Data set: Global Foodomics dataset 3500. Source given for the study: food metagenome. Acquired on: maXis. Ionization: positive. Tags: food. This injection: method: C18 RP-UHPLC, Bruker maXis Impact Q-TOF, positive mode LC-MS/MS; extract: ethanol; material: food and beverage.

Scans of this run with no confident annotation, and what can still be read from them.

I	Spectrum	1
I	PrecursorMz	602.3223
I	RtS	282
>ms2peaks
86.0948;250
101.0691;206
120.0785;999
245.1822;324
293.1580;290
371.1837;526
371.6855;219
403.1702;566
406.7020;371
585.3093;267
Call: Small ions: 101.0691 C4H9N2O+, 86.0948 C5H12N+. Possible markers: 86.0948 (leucine or isoleucine immonium). No confident formula. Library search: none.

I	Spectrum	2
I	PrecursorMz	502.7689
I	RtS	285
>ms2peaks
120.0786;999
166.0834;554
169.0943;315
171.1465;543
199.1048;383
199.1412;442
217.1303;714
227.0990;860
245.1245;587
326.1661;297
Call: No confident formula. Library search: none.

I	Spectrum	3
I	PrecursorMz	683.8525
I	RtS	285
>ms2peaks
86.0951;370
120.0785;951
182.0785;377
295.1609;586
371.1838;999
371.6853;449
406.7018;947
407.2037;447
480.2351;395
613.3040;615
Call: Small ions: 86.0951 C5H12N+. Possible markers: 86.0951 (leucine or isoleucine immonium). No confident formula. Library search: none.

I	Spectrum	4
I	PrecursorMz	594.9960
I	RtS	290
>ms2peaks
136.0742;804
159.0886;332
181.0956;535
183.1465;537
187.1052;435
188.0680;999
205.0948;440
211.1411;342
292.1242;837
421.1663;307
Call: No confident formula. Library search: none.

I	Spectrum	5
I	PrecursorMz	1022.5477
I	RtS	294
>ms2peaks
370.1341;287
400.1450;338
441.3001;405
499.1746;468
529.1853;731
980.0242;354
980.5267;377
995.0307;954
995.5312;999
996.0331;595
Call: Mass differences fit HCN to 995.5312, C2H2O to 980.5267. No confident formula. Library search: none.

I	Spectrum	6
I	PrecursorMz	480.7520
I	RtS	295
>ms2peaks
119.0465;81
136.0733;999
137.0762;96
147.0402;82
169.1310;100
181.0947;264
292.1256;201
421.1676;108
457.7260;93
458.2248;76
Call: No confident formula. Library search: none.

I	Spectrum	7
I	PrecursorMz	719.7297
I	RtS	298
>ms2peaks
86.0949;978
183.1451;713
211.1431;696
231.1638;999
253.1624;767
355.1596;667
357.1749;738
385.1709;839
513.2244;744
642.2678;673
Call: Small ions: 86.0949 C5H12N+. Possible markers: 86.0949 (leucine or isoleucine immonium). No confident formula. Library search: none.

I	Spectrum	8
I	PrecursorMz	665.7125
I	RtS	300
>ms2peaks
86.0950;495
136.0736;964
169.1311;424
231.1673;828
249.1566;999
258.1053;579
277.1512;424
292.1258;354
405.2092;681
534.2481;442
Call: Small ions: 86.0950 C5H12N+. Possible markers: 86.0950 (leucine or isoleucine immonium). No confident formula. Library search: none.

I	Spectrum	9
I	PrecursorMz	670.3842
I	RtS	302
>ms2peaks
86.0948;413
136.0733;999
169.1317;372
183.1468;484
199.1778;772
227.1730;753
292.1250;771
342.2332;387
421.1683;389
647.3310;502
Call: Small ions: 86.0948 C5H12N+. Possible markers: 86.0948 (leucine or isoleucine immonium). No confident formula. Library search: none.

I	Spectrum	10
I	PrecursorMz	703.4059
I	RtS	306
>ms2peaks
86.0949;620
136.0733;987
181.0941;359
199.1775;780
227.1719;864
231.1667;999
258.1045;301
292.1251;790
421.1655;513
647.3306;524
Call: Small ions: 86.0949 C5H12N+. Possible markers: 86.0949 (leucine or isoleucine immonium). No confident formula. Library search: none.

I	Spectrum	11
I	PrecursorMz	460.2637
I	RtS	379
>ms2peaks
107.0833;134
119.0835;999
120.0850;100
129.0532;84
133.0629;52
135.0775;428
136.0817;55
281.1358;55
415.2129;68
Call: No confident formula. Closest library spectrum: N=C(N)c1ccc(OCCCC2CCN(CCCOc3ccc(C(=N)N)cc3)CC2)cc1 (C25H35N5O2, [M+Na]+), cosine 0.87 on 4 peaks; too weak to name it.

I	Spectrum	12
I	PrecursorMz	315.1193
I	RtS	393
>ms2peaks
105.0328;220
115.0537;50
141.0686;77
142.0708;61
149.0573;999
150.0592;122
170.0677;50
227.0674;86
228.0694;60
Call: [M+H]+ of C18H18O5, probably Diethylene glycol dibenzoate, O=C(OCCOCCOC(=O)c1ccccc1)c1ccccc1. A better scan would help confirm this. Estimated probability 0.72.
Structure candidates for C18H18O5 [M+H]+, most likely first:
  Diethylene glycol dibenzoate, O=C(OCCOCCOC(=O)c1ccccc1)c1ccccc1, p=0.72
  not listed, p=0.28
Annotated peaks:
  227.0674 C14H11O3+
  149.0573 C9H9O2+ (*CCOC(=O)c1ccccc1)
  141.0686 C11H9+
  115.0537 C9H7+
  105.0328 C7H5O+ benzoyl

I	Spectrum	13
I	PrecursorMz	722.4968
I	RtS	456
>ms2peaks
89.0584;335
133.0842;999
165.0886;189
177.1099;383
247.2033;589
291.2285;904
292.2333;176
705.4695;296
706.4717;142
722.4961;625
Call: C37H72NO12+; most likely C37H68O12 as [M+NH4]+. No structure assigned. A better scan would help confirm this. Estimated probability 0.81.
Structure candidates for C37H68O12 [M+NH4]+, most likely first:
  CCCCCCCCCc1ccc(OCCOCCOCCOCCOCCOCCOCCOCCOCCOCCOCCO)cc1, p=0.22
  CCCCCCC(C)(C)c1ccc(OCCOCCOCCOCCOCCOCCOCCOCCOCCOCCOCCO)cc1, p=0.12
  CCC(C)CCC(CC)c1ccc(OCCOCCOCCOCCOCCOCCOCCOCCOCCOCCOCCO)cc1, p=0.03
  not listed, p=0.63
Annotated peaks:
  722.4961 C37H72NO12+ precursor
  705.4695 C37H69O12+
  291.2285 C19H31O2+
  247.2033 C17H27O+
  177.1099 C8H17O4+
  165.0886 C10H13O2+
  133.0842 C6H13O3+
  89.0584 C4H9O2+

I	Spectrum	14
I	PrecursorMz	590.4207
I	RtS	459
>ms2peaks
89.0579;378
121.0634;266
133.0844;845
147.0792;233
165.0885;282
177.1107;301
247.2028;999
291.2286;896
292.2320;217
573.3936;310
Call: Tentatively CCCCCCCCCc1ccc(OCCOCCOCCOCCOCCOCCOCCOCCO)cc1 or a related isomer (C31H56O9, [M+NH4]+). Likely class: Benzene and substituted derivatives. Estimated probability 0.52.
Structure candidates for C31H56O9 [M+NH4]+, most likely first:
  CCCCCCC(C)(C)c1ccc(OCCOCCOCCOCCOCCOCCOCCOCCO)cc1, p=0.19
  CCCCCCCCCc1ccc(OCCOCCOCCOCCOCCOCCOCCOCCO)cc1, p=0.19
  not listed, p=0.62
Annotated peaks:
  573.3936 C31H57O9+
  291.2286 C19H31O2+
  247.2028 C17H27O+
  165.0885 C10H13O2+
  147.0792 C10H11O+
  121.0634 C8H9O+

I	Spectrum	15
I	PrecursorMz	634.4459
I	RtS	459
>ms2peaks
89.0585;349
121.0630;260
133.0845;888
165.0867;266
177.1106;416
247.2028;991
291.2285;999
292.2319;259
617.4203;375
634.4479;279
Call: [M+NH4]+ of C33H60O10; best candidate, uncertain: Nonoxynol-9, CCCCCCCCCc1ccc(OCCOCCOCCOCCOCCOCCOCCOCCOCCO)cc1. Likely class: Phenol ethers. Estimated probability 0.54.
Structure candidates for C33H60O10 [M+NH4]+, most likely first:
  Nonoxynol-9, CCCCCCCCCc1ccc(OCCOCCOCCOCCOCCOCCOCCOCCOCCO)cc1, p=0.54
  CCC(C)CCC(CC)c1ccc(OCCOCCOCCOCCOCCOCCOCCOCCOCCO)cc1, p=0.07
  CCC(C)CC(C)(CC)c1ccc(OCCOCCOCCOCCOCCOCCOCCOCCOCCO)cc1, p=0.06
  CCCCCCC(C)(C)c1ccc(OCCOCCOCCOCCOCCOCCOCCOCCOCCO)cc1, p=0.05
  not listed, p=0.28
Annotated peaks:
  634.4479 C33H64NO10+ precursor
  617.4203 C33H61O10+
  291.2285 C19H31O2+
  247.2028 C17H27O+
  177.1106 C8H17O4+
  133.0845 C6H13O3+
  121.0630 C8H9O+
  89.0585 C4H9O2+

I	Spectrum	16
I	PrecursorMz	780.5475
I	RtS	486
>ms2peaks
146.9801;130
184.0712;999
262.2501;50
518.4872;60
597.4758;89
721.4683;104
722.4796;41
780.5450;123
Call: Ion formula probably C42H80NNaO8P+. Likely class: Glycerophospholipids. Estimated probability 0.62.
Annotated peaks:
  780.5450 C42H80NNaO8P+ precursor
  721.4683 C39H71NaO8P+
  146.9801 C2H5NaO4P+

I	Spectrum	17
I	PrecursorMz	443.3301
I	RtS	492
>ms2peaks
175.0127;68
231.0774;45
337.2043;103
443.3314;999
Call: Ion formula probably C23H48NaO6+. Another ion of the same compound would help confirm this.

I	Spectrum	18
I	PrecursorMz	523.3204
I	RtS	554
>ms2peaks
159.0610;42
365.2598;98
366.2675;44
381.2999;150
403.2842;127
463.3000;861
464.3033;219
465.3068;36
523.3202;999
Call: Tentatively 2,3-diacetyloxypropyl 12-acetyloxyoctadecanoate, CCCCCCC(CCCCCCCCCCC(=O)OCC(COC(C)=O)OC(C)=O)OC(C)=O or a related isomer (C27H48O8, [M+Na]+). Estimated probability 0.52.
Structure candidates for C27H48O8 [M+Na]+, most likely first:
  2,3-diacetyloxypropyl 12-acetyloxyoctadecanoate, CCCCCCC(CCCCCCCCCCC(=O)OCC(COC(C)=O)OC(C)=O)OC(C)=O, p=0.37
  1,3-diacetyloxypropan-2-yl 12-acetyloxyoctadecanoate, CCCCCCC(CCCCCCCCCCC(=O)OC(COC(C)=O)COC(C)=O)OC(C)=O, p=0.07
  CCCCCCCC(CCCCCCCCCC(=O)OCC(COC(C)=O)OC(C)=O)OC(C)=O, p=0.06
  2,3-diacetyloxypropyl 3-acetyloxyoctadecanoate, CCCCCCCCCCCCCCCC(CC(=O)OCC(COC(C)=O)OC(C)=O)OC(C)=O, p=0.03
  not listed, p=0.47
Annotated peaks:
  523.3202 C27H48NaO8+ precursor
  463.3000 C25H44NaO6+
  159.0610 C5H12NaO4+

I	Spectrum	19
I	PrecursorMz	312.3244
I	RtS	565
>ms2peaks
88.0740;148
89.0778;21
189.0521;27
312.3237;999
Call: Ion formula probably C20H42NO+. Estimated probability 0.81.
Structure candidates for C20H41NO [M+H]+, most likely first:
  4-hexadecylmorpholine, CCCCCCCCCCCCCCCCN1CCOCC1, p=0.12
  not listed, p=0.88
Annotated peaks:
  312.3237 C20H42NO+ precursor
  88.0740 C4H10NO+

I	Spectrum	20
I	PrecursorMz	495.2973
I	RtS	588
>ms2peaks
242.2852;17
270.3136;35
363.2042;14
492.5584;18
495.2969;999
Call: Composition C29H45NaO3P+; not identified further. Another ion of the same compound would help confirm this.

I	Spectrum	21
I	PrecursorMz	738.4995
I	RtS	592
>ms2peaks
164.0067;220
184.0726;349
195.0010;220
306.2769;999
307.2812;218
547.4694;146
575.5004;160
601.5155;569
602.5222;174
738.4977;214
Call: Ion formula probably C39H74NNaO8P+. Likely class: Glycerophospholipids. Estimated probability 0.80.
Annotated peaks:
  738.4977 C39H74NNaO8P+ precursor
  602.5222 C35H73NO4P+
  601.5155 C37H70NaO4+
  195.0010 C3H9NaO6P+
  164.0067 C2H8NNaO4P+

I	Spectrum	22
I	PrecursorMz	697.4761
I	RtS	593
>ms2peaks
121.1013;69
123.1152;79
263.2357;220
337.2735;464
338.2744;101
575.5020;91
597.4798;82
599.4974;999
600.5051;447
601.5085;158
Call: A weak lead: PA 36:4, C39H69O8P, [M+H]+. Estimated probability 0.51.
Annotated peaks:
  599.4974 C39H67O4+
  597.4798 C39H65O4+
  575.5020 C37H67O4+
  337.2735 C21H37O3+
  263.2357 C18H31O+
  123.1152 C9H15+
  121.1013 C9H13+

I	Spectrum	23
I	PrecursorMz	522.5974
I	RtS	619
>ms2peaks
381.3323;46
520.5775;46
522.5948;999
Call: Ion formula probably C36H76N+. A better scan would help confirm this.

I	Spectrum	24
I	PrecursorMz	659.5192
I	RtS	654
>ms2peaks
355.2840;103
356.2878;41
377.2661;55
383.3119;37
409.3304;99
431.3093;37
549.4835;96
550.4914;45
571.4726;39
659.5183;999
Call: Ion formula probably C39H72NaO6+.
Annotated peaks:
  659.5183 C39H72NaO6+ precursor
  431.3093 C25H44NaO4+

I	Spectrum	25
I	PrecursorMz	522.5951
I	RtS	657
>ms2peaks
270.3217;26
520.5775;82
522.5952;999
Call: Composition C36H76N+; not identified further. A better scan would help confirm this.

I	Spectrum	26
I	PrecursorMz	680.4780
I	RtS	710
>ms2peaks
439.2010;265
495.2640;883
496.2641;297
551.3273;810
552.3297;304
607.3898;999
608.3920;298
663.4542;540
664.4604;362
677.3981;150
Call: Ion formula probably C42H67NO4P+. Likely class: Organic phosphoric acids and derivatives. Estimated probability 0.86.
Annotated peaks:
  663.4542 C42H64O4P+
  607.3898 C38H56O4P+
  551.3273 C34H48O4P+
  496.2641 C29H39NO4P+
  495.2640 C30H40O4P+
  439.2010 C26H32O4P+

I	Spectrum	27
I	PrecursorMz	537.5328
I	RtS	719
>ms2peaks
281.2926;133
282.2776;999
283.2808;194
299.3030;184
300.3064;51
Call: Tentatively N-[2-(hexadecanoylamino)ethyl]hexadecanamide, CCCCCCCCCCCCCCCC(=O)NCCNC(=O)CCCCCCCCCCCCCCC or a related isomer (C34H68N2O2, [M+H]+). Likely class: Fatty Acyls. Estimated probability 0.68.
Structure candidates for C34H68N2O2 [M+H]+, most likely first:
  N-[2-(hexadecanoylamino)ethyl]hexadecanamide, CCCCCCCCCCCCCCCC(=O)NCCNC(=O)CCCCCCCCCCCCCCC, p=0.68
  not listed, p=0.32
Annotated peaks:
  299.3030 C18H39N2O+
  282.2776 C18H36NO+
  281.2926 C18H37N2+

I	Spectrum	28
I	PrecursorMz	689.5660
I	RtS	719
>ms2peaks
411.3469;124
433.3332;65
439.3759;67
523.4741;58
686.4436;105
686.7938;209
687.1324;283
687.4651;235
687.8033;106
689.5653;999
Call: Ion formula probably C41H78NaO6+.

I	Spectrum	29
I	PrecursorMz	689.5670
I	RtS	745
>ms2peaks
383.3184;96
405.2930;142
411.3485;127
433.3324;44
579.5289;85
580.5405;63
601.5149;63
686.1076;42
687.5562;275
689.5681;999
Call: Composition C41H78NaO6+; not identified further. Likely class: Glycerolipids. Estimated probability 0.99.
Annotated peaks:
  689.5681 C41H78NaO6+ precursor
  411.3485 C25H47O4+
  405.2930 C23H42NaO4+
  383.3184 C23H43O4+

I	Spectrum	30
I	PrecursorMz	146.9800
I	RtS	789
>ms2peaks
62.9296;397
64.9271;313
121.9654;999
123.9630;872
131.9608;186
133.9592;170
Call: Likely inorganic or metal-containing ion. Estimated probability 0.80.

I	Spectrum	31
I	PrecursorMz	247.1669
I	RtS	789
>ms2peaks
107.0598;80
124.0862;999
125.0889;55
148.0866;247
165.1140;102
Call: Ion formula probably C12H19N6+. Estimated probability 0.74.
Annotated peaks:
  165.1140 C8H13N4+
  148.0866 C8H10N3+
  124.0862 C6H10N3+
  107.0598 C6H7N2+

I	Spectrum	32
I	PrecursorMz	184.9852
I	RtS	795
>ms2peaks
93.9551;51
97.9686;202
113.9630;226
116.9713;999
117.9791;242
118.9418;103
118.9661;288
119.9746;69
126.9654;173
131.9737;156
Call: Likely inorganic or metal-containing ion. Estimated probability 0.80.
